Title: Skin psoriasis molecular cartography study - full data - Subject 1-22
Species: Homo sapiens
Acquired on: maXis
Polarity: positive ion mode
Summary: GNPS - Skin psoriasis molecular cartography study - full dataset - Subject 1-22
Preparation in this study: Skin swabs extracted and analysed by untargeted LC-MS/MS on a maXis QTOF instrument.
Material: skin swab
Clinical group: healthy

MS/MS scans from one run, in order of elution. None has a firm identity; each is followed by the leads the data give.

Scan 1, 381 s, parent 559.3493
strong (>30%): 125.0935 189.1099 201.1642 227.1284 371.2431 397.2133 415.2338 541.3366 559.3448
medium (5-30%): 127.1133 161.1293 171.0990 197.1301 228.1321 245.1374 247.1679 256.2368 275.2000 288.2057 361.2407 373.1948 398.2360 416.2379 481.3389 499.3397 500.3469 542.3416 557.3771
Ion formula probably C29H51O10+.
Peak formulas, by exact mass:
m/z 201.1642 C15H21+
m/z 227.1284 C12H19O4+
m/z 245.1374 C12H21O5+
m/z 247.1679 C16H23O2+
m/z 275.2000 C18H27O2+
m/z 371.2431 C20H35O6+
m/z 415.2338 C21H35O8+
m/z 541.3366 C29H49O9+
m/z 559.3448 C29H51O10+ precursor

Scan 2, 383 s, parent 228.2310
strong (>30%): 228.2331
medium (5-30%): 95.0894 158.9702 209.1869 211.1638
Ion formula probably C14H30NO+.

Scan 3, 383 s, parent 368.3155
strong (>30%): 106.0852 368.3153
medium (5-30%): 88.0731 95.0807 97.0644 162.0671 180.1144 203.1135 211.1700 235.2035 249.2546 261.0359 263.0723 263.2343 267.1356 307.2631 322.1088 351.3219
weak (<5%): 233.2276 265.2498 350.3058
Tentatively the lipid FA 18:2 amide of diethanolamine (C22H41NO3, [M+H]+). (p = 0.51).
Peak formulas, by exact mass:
m/z 97.0644 C6H9O+
m/z 106.0852 C4H12NO2+
m/z 211.1700 C13H23O2+
m/z 233.2276 C17H29+
m/z 307.2631 C20H35O2+
m/z 350.3058 C22H40NO2+
m/z 368.3153 C22H42NO3+ precursor

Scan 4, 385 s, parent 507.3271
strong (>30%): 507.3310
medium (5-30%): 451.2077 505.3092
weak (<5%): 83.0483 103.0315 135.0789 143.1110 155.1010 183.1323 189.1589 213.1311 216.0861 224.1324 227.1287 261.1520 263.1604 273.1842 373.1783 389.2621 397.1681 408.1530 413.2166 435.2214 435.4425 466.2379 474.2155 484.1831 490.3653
Ion formula probably C27H48NaO7+. This ion alone may not settle the call.

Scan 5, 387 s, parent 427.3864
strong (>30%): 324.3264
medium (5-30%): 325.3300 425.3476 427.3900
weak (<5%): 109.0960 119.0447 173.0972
Tentatively carboxymethyl-dimethyl-[3-(octadecanoylamino)propyl]azanium, CCCCCCCCCCCCCCCCCC(=O)NCCC[N+](C)(C)CC(=O)[O-] or a related isomer (C25H50N2O3, [M+H]+). A better scan would help confirm this. (p = 0.50).
Structure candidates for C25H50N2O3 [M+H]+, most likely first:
carboxymethyl-dimethyl-[3-(octadecanoylamino)propyl]azanium, CCCCCCCCCCCCCCCCCC(=O)NCCC[N+](C)(C)CC(=O)[O-] 0.50
CC(C)CCCCCCCCCCCCCCC(=O)NCCC[N+](C)(C)CC(=O)[O-] 0.03
other 0.47
Peak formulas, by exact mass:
m/z 119.0447 C3H7N2O3+
m/z 173.0972 C12H13O+
m/z 324.3264 C21H42NO+
m/z 427.3900 C25H51N2O3+ precursor

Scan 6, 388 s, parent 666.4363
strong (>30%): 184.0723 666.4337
Probably PC 25:1;O2, C33H64NO10P, as [M+H]+. (p = 0.80).
Peak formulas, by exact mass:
m/z 184.0723 C5H15NO4P+
m/z 666.4337 C33H65NO10P+ precursor

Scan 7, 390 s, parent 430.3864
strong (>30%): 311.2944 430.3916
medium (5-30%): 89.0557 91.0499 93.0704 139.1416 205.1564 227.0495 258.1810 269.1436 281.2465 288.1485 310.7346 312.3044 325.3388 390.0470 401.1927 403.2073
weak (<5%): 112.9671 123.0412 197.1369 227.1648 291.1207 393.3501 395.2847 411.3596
Ion formula probably C25H52NO4+. A better scan would help confirm this. (p = 0.79).
Peak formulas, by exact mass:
m/z 93.0704 C7H9+
m/z 227.1648 C13H23O3+
m/z 311.2944 C20H39O2+
m/z 430.3916 C25H52NO4+ precursor

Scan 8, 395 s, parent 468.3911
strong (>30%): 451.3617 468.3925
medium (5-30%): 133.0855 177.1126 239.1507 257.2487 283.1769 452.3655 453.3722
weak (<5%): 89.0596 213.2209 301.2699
Tentatively Hexaethylene glycol monododecyl ether, CCCCCCCCCCCCOCCOCCOCCOCCOCCOCCO or a related isomer (C24H50O7, [M+NH4]+). (p = 0.69).
Structure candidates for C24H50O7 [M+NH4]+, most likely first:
Hexaethylene glycol monododecyl ether, CCCCCCCCCCCCOCCOCCOCCOCCOCCOCCO 0.69
other 0.31
Peak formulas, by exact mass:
m/z 213.2209 C14H29O+
m/z 257.2487 C16H33O2+
m/z 283.1769 C12H27O7+
m/z 451.3617 C24H51O7+
m/z 468.3925 C24H54NO7+ precursor

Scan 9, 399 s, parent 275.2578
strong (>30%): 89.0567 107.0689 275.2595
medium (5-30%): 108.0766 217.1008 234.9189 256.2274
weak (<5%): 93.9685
Composition C16H35O3+; not identified further. A better scan would help confirm this.

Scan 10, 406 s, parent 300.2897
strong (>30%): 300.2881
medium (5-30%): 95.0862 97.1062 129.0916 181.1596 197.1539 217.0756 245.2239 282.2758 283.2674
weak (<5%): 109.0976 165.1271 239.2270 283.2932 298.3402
Composition C18H38NO2+; not identified further.

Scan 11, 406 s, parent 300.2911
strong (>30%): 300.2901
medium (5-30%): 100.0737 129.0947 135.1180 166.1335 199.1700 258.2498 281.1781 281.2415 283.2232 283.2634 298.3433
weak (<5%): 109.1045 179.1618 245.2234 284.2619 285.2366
Composition C18H38NO2+; not identified further. A better scan would help confirm this.

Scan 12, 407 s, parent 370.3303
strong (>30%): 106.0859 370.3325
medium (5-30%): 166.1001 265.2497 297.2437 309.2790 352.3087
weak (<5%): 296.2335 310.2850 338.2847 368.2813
Tentatively the lipid FA 18:1 amide of diethanolamine (C22H43NO3, [M+H]+). (p = 0.70).
Peak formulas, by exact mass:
m/z 106.0859 C4H12NO2+
m/z 297.2437 C18H33O3+
m/z 309.2790 C20H37O2+
m/z 370.3325 C22H44NO3+ precursor

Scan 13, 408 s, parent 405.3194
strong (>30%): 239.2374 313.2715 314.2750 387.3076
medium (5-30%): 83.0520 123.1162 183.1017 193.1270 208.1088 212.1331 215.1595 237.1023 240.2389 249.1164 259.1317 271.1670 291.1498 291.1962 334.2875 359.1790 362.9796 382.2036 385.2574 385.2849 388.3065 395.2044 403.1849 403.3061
Ion formula probably C22H45O6+. (p = 0.58).
Structure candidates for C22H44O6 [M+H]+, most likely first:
[3-(2,3-dihydroxypropoxy)-2-hydroxypropyl] hexadecanoate, CCCCCCCCCCCCCCCC(=O)OCC(O)COCC(O)CO 0.21
[2-(2,3-dihydroxypropoxy)-3-hydroxypropyl] hexadecanoate, CCCCCCCCCCCCCCCC(=O)OCC(CO)OCC(O)CO 0.08
CC(C)CCCCCCCCCCCCC(=O)OCC(O)COCC(O)CO 0.03
other 0.68
Peak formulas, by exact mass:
m/z 123.1162 C9H15+
m/z 183.1017 C10H15O3+
m/z 239.2374 C16H31O+
m/z 313.2715 C19H37O3+
m/z 334.2875 C22H38O2+•
m/z 387.3076 C22H43O5+

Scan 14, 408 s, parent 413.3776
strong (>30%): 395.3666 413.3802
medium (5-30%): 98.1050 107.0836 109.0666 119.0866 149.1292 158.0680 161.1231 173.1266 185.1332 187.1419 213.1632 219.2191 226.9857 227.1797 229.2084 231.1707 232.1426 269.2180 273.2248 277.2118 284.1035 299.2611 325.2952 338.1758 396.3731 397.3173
Composition C29H49O+; not identified further. Much of the strong signal is not assigned to this ion.

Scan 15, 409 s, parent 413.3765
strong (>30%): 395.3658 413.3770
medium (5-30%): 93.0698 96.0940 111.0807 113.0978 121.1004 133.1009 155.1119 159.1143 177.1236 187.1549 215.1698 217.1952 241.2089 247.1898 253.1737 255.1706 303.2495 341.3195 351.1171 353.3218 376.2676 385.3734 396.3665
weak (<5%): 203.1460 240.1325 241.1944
Ion formula probably C29H49O+.

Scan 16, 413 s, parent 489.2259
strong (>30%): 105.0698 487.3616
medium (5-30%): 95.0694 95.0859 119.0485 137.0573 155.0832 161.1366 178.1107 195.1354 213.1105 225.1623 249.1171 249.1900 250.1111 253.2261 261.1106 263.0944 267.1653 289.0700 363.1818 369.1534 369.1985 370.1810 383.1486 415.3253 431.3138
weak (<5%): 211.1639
Ion formula probably C30H33O6+. This ion alone may not settle the call.

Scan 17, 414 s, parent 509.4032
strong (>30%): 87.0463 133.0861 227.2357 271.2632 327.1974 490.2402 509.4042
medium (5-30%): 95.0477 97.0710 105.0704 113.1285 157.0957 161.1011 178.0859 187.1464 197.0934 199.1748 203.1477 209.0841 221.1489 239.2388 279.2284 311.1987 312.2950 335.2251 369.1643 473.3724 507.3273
Ion formula probably C27H57O8+. A better scan would help confirm this. Much of the strong signal is not assigned to this ion.

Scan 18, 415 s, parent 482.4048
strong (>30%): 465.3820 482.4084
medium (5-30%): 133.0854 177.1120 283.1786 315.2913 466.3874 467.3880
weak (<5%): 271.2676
Ion formula probably C25H56NO7+. This ion alone may not settle the call.

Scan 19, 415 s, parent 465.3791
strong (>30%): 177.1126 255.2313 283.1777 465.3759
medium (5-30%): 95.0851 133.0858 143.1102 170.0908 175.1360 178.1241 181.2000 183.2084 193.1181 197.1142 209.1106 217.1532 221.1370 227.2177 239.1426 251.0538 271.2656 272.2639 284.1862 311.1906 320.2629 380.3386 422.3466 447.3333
Ion formula probably C25H53O7+.
